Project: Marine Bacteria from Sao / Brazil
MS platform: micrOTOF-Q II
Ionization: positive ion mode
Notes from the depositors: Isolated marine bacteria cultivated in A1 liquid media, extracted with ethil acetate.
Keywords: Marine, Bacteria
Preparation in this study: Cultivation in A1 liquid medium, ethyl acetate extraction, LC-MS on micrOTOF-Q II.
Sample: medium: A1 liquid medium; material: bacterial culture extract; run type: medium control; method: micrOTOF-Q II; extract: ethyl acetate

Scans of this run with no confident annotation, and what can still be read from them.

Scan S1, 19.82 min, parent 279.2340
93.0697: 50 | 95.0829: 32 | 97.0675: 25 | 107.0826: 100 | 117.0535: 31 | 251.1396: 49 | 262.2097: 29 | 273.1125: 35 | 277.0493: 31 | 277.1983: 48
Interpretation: By mass alone: 93.0697 C7H9+.

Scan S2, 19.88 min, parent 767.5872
107.0797: 3 | 275.1941: 3 | 321.2492: 3 | 339.2509: 6 (C20H35O4+) | 340.2688: 3 | 357.2779: 100 (C24H37O2+) | 358.2804: 25 | 374.2219: 3 | 375.2912: 12 | 376.2835: 3
Interpretation: Ion C48H79O7+, likely [M+H]+ of C48H78O7; structure open. Estimated probability 0.83.
Candidates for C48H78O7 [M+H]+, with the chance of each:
- CC(CCC(=O)OC1CCC2(C)C(C1)CC(O)C1C2CCC2(C)C(C(C)CCC(=O)O)CCC12)C1CCC2C3C(O)CC4CC(O)CCC4(C)C3CCC12C: 14%
- none of these: 86%

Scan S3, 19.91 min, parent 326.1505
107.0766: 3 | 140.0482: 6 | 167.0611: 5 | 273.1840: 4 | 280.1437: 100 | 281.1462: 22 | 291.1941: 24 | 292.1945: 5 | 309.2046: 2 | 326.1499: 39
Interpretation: Neutral losses: CH2O2 to 280.1437. Candidate ion formulas, none certain: C18H20N3O3+ (score 0.44, explains 44%).

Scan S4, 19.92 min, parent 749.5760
280.1444: 28 | 291.1939: 7 (C18H27O3+) | 295.2188: 10 | 326.1494: 100 | 327.1537: 22 | 357.2781: 29 (C24H37O2+) | 358.2735: 9 | 369.3137: 14 (C26H41O+) | 387.3153: 9 | 440.3712: 19
Interpretation: Ion formula probably C48H77O6+. This ion alone may not settle the call. Estimated probability 0.85.

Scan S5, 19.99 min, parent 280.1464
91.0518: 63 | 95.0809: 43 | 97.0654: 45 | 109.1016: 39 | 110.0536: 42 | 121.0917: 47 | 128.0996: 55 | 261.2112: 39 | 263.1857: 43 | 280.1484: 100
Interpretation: By mass alone: 109.1016 C8H13+, 97.0654 C6H9O+.

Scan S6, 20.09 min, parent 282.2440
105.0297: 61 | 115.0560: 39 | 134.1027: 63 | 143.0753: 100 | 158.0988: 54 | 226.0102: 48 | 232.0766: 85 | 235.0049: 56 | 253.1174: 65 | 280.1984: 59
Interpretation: Composition C17H32NO2+; not identified further. This ion alone may not settle the call. Some main peaks are unassigned, so the spectrum may be mixed.

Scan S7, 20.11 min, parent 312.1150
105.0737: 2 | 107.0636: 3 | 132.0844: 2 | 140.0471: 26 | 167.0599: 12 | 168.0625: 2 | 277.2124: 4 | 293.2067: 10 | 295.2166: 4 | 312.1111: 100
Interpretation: No confident match or formula.

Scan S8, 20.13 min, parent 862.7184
369.3118: 97 (C26H41O+) | 370.3161: 92 | 371.3226: 41 | 387.3263: 100 (C26H43O2+) | 388.3314: 73 | 440.3797: 63 | 441.3808: 76 | 445.3136: 43 (C24H45O7+) | 846.6962: 86 | 847.7067: 56
Interpretation: Ion C52H96NO8+, likely [2M+NH4]+ of C26H46O4; structure open. This ion alone may not settle the call. Estimated probability 0.73.

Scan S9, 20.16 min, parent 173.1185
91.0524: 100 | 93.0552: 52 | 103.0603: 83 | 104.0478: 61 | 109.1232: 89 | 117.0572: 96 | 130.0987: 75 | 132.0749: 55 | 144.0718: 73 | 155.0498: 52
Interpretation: Ion formula probably C9H17O3+. Some main peaks are unassigned, so the spectrum may be mixed.

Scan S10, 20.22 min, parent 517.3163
109.0238: 25 | 353.2436: 25 (C24H33O2+) | 354.2507: 41 | 355.2567: 13 | 427.2661: 8 (C23H39O7+ loss of C7H6) | 445.2752: 10 (C30H37O3+ loss of H8O4) | 463.2822: 100 (C30H39O4+ loss of 3 H2O) | 464.2883: 24 | 481.3005: 8 | 515.3223: 9
Interpretation: Ion formula probably C30H45O7+. This ion alone may not settle the call. Estimated probability 0.71.

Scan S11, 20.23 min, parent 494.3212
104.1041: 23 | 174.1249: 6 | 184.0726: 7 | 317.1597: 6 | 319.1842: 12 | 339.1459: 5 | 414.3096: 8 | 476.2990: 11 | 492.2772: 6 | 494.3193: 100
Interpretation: Unassigned.

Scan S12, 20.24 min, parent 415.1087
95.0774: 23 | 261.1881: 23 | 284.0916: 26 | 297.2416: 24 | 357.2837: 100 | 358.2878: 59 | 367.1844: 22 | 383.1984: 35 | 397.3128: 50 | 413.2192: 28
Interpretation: Unknown.

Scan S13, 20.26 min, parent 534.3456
109.0280: 28 (C6H5O2+) | 353.2449: 13 (C24H33O2+) | 354.2501: 15 (C16H36NO7+) | 355.2601: 8 (C24H35O2+) | 445.2718: 7 (C30H37O3+ loss of H11NO4) | 463.2820: 100 (C30H39O4+ loss of H9NO3) | 464.2846: 29 | 465.2921: 6 | 481.2913: 51 (C30H41O5+ loss of 2 H2O + NH3) | 482.2973: 15
Interpretation: Ion formula probably C30H48NO7+. Estimated probability 0.82.
Candidates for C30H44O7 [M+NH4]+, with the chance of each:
- Ganoderic acid epsilon, CC(=CC(O)CC(C)C1CC(=O)C2(C)C3=C(C(=O)CC12C)C1(C)CCC(O)C(C)(C)C1CC3O)C(=O)O: 13%
- none of these: 87%

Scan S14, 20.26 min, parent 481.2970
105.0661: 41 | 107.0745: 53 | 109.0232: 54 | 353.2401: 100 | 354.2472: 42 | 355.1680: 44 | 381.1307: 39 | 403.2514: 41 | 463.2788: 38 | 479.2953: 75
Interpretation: Neutral losses: H2O to 463.2788.

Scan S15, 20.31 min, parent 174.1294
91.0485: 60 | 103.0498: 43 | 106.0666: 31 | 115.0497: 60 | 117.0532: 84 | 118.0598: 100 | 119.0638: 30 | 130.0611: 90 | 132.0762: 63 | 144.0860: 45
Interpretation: Ion C12H16N+, likely [M+H]+ of C12H15N; structure open. Some main peaks are unassigned, so the spectrum may be mixed.

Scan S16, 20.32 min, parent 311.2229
95.0788: 22 | 109.1022: 11 (C8H13+) | 111.0468: 9 | 137.0915: 9 | 155.1032: 9 | 275.1971: 34 (C18H27O2+ loss of 2 H2O) | 276.2024: 12 | 293.2083: 100 (C18H29O3+ loss of H2O) | 294.2149: 31 | 295.2176: 12
Interpretation: Ion C18H31O4+, likely [M+H]+ of C18H30O4; structure open. Estimated probability 0.83.

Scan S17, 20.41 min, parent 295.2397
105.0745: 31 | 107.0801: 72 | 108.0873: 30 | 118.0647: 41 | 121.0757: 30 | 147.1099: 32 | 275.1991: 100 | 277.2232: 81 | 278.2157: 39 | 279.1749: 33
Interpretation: By mass alone: 107.0801 C3H11N2O2+.

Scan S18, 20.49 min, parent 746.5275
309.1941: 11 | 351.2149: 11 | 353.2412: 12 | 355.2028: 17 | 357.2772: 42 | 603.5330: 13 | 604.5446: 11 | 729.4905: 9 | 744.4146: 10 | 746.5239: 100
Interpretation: Neutral losses: NH3 to 729.4905. Candidate ion formulas, none certain: C43H72NO9+ (score 0.20, explains 91%).

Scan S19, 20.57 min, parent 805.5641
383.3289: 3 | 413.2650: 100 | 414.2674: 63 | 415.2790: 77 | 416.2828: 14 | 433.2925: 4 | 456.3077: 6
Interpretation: [M+Na]+ of C48H78O8; a weak lead is CC(CCC(=O)O)C1CCC2C3C(O)CC4CC(OC(=O)CCC(C)C5CCC6C7C(O)CC8CC(O)CCC8(C)C7CC(O)C56C)CCC4(C)C3CCC12C or something close to it. This ion alone may not settle the call. Estimated probability 0.51.

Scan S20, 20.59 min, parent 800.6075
337.2549: 6 (C17H37O6+) | 355.2626: 18 (C24H35O2+) | 356.2664: 14 | 357.2766: 8 (C24H37O2+) | 373.2735: 8 (C24H37O3+) | 408.3092: 41 (C24H42NO4+) | 409.3112: 28 | 410.3172: 10 | 413.2656: 100 (C26H37O4+) | 414.2682: 12
Interpretation: Ion formula probably C48H82NO8+. Estimated probability 0.62.

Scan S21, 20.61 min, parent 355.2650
105.0688: 24 (C8H9+) | 107.0853: 25 (C8H11+) | 275.1947: 13 | 283.2404: 100 (C21H31+ loss of C3H4O2) | 284.2531: 16 | 301.2538: 24 (C21H33O+ loss of C3H2O) | 302.2554: 10 | 321.2517: 9 | 337.2417: 30 | 339.2658: 12
Interpretation: Ion formula probably C24H35O2+. May be an in-source fragment. Estimated probability 0.65.

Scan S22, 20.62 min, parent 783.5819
339.2650: 7 (C24H35O+) | 355.2661: 10 | 357.2776: 100 (C24H37O2+) | 358.2809: 21 | 359.2720: 4 | 373.2709: 14 (C24H37O3+) | 374.2735: 7 | 375.2878: 20 (C24H39O3+) | 376.2923: 4 | 493.2865: 4
Interpretation: [M+H]+ of C48H78O8; a weak lead is CC(CCC(=O)O)C1CCC2C3C(O)CC4CC(OC(=O)CCC(C)C5CCC6C7C(O)CC8CC(O)CCC8(C)C7CC(O)C56C)CCC4(C)C3CCC12C or something close to it. Estimated probability 0.51.
Candidates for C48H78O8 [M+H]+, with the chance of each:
- CC(CCC(=O)O)C1CCC2C3C(O)CC4CC(OC(=O)CCC(C)C5CCC6C7C(O)CC8CC(O)CCC8(C)C7CC(O)C56C)CCC4(C)C3CCC12C: 38%
- CC(CCC(=O)OC1CCC2(C)C(C1)CC(O)C1C2CC(O)C2(C)C(C(C)CCC(=O)O)CCC12)C1CCC2C3CCC4CC(O)CCC4(C)C3CC(O)C12C: 10%
- CC(CCC(=O)OC1CCC2(C)C(C1)CC(O)C1C2CC(O)C2(C)C(C(C)CCC(=O)O)CCC12)C1CCC2C3C(O)CC4CC(O)CCC4(C)C3CCC12C: 7%
- none of these: 45%

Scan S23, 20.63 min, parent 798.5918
337.2525: 19 (C24H33O+) | 338.2560: 7 | 355.2626: 42 (C24H35O2+) | 356.2668: 12 | 373.2750: 20 | 374.2803: 5 | 408.3087: 100 (C24H42NO4+) | 409.3123: 36 | 410.3190: 8 | 413.2629: 7 (C26H37O4+)
Interpretation: Tentatively 3a,7k-chenodeoxy-cholic-acid, CC(CCC(=O)O)C1CCC2C3C(=O)CC4CC(O)CCC4(C)C3CCC12C (C24H38O4, [2M+NH4]+). This ion alone may not settle the call. Estimated probability 0.56.

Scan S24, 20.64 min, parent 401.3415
95.0821: 12 | 105.0685: 31 (C8H9+) | 107.0837: 16 (C8H11+) | 109.1030: 15 | 119.0829: 16 | 273.2151: 46 | 283.2632: 32 (C18H35O2+) | 383.3258: 100 (C27H43O+ loss of H2O) | 384.3308: 38 | 401.3416: 69 (C27H45O2+ precursor)
Interpretation: Ion formula probably C27H45O2+. Estimated probability 0.68.
Candidates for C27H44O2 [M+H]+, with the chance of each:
- alfacalcidol, C=C1C(=CC=C2CCCC3(C)C2CCC3C(C)CCCC(C)C)CC(O)CC1O: 25%
- CC(C)CCCC(C)C1CCC2C3=C(C(=O)CC21C)C1(C)CCC(O)CC1CC3: 4%
- none of these: 71%

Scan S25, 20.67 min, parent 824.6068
323.2693: 11 (C24H35+) | 324.2850: 8 (C20H38NO2+) | 341.2753: 13 | 381.3225: 8 | 399.3129: 7 | 416.3155: 100 (C26H42NO3+) | 417.3191: 39 | 434.3286: 46 | 435.3390: 17 | 436.3275: 7 (C22H46NO7+)
Interpretation: Ion formula probably C50H82NO8+. This ion alone may not settle the call. Estimated probability 0.78.

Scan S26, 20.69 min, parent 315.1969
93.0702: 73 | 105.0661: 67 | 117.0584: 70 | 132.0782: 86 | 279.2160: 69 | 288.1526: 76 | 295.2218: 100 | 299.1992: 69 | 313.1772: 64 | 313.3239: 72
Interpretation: Ion formula probably C20H27O3+.

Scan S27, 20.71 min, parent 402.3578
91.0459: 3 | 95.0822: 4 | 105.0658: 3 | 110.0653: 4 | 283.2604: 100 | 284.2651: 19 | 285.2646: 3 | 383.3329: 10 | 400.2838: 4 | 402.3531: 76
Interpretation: Candidate ion formulas, none certain: C23H48NO4+ (score 0.08, explains 34%).

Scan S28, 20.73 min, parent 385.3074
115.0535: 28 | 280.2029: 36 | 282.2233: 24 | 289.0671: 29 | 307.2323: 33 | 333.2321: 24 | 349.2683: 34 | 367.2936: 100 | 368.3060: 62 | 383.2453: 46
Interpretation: Neutral losses: H2O to 367.2936.

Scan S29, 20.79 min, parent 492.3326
91.0463: 7 | 321.2550: 11 | 339.2642: 18 (C24H35O+) | 414.2997: 100 (C26H40NO3+ loss of C2H6O3) | 415.2993: 15 (C23H43O6+ loss of C5H3N) | 421.3000: 7 | 474.4014: 10 | 475.2941: 7 | 476.2905: 12 | 490.3319: 13
Interpretation: Ion formula probably C28H46NO6+. Estimated probability 0.58.

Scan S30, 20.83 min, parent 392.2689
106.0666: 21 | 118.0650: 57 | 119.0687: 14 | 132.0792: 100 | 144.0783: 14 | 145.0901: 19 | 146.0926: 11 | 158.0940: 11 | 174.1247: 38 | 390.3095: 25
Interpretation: By mass alone: 118.0650 C8H8N+.

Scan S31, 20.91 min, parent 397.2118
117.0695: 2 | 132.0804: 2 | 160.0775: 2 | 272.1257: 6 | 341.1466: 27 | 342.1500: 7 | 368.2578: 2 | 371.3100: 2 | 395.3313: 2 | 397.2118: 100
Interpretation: Neutral losses: C4H8 to 341.1466. By mass alone: 132.0804 C9H10N+, 117.0695 C9H9+.

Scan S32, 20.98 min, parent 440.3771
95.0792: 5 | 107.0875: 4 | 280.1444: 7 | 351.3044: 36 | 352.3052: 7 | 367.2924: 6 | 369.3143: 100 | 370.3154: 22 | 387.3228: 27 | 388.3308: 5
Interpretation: Candidate ion formulas, none certain: C26H50NO4+ (score 0.53, explains 47%). Top candidate: [M+H]+ of C26H49NO4. Assuming C26H50NO4+: fragments: 387.3228 C26H43O2+, 369.3143 C26H41O+, 351.3044 C26H39+.

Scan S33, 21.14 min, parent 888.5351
365.3181: 100 (C27H41+) | 366.3246: 30 | 383.3299: 76 (C27H43O+) | 384.3303: 23 | 401.3403: 15 (C27H45O2+) | 454.3870: 89 (C27H52NO4+) | 455.3919: 25 | 855.6960: 14 | 873.7206: 35 | 874.7239: 25
Interpretation: Ion formula probably C45H78NO16+. Estimated probability 0.53.

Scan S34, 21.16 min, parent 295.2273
91.0534: 13 (C7H7+) | 95.0811: 16 | 105.0626: 7 | 107.0885: 7 | 117.0583: 8 | 121.1026: 7 | 131.0928: 7 | 277.2126: 100 (C18H29O2+ loss of H2O) | 278.2181: 27 | 295.2234: 95 (C18H31O3+ precursor)
Interpretation: Ion formula probably C18H31O3+. Estimated probability 0.86.
